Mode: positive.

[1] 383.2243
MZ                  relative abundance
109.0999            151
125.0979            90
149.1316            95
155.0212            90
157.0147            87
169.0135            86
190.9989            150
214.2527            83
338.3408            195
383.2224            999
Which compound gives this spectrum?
Fragments with one fitting formula: 149.1316 C11H17+. Retention 12.6 min.

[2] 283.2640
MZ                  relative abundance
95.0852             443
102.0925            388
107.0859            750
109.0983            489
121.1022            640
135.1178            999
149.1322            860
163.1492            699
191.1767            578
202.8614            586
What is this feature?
Best ion formula, uncertain: C18H35O2+. Some main peaks are unassigned, so the spectrum may be mixed. Retention 12.6 min.

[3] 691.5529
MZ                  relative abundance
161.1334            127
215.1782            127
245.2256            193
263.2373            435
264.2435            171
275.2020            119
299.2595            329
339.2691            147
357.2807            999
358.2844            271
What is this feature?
Ion C42H75O7+, likely [M+H]+ of C42H74O7; structure open. Confidence 0.70. Retention 12.6 min.

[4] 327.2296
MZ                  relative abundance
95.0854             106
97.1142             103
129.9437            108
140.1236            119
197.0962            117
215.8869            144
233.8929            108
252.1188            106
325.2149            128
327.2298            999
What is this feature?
Best ion formula, uncertain: C20H32NaO2+. A better scan would help confirm this. Retention 12.7 min.

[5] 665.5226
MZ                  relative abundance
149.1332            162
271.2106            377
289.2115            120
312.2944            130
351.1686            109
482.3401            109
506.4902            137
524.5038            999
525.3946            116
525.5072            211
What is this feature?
Best ion formula, uncertain: C35H74N2O7P+. A better scan would help confirm this. Confidence 0.67. Retention 12.7 min.

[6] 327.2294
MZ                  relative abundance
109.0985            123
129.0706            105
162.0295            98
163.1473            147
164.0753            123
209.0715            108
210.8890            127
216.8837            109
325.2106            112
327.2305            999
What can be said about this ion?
Best ion formula, uncertain: C20H32NaO2+. Retention 12.7 min.

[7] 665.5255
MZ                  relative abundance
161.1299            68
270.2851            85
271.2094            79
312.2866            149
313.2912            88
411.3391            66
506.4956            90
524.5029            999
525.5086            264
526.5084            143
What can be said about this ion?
Best ion formula, uncertain: C35H74N2O7P+. A better scan would help confirm this. Confidence 0.73. Retention 12.8 min.

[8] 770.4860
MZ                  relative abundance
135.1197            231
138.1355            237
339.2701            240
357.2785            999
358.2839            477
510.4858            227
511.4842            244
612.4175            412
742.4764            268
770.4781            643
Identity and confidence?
Not annotated. Retention 12.9 min.

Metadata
Listed for the study as a whole: Homo sapiens, Rattus norvegicus
Acquired on: maXis
Preparation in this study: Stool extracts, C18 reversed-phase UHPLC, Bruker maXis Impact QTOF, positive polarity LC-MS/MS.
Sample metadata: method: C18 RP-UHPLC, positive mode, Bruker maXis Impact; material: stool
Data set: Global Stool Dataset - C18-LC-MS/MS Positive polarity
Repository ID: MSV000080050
